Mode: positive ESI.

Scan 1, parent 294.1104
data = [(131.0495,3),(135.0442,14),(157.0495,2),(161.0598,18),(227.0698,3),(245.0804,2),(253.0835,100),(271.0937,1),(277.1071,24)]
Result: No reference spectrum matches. Formula candidates: C11H21NO6P+, score 0.67; C16H17NNaO3+, score 0.09. Top candidate: [M+H]+ of C11H20NO6P. Assuming C11H21NO6P+: fragments: 253.0835 C9H18O6P+, 161.0598 C10H9O2+, 135.0442 C8H7O2+. It comes off at 1195 s.

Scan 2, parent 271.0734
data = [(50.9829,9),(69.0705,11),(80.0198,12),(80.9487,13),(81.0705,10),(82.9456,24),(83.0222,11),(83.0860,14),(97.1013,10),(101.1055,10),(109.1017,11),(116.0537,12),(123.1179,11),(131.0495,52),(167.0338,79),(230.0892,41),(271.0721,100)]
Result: Ion formula C14H16KO3+; adduct and structure open. This ion alone may not settle the call. It comes off at 1201 s.

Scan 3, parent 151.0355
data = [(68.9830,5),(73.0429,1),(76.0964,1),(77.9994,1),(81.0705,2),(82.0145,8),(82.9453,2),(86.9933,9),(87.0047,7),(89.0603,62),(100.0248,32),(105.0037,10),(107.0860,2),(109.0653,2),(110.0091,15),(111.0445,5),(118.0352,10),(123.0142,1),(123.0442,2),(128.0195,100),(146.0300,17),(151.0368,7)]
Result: Likely magnesium adduct ion: MgC5H7N2O2+. It comes off at 1217 s.

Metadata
Species: Piper auritum
MS platform: Q Exactive
This injection: material: leaf
Project: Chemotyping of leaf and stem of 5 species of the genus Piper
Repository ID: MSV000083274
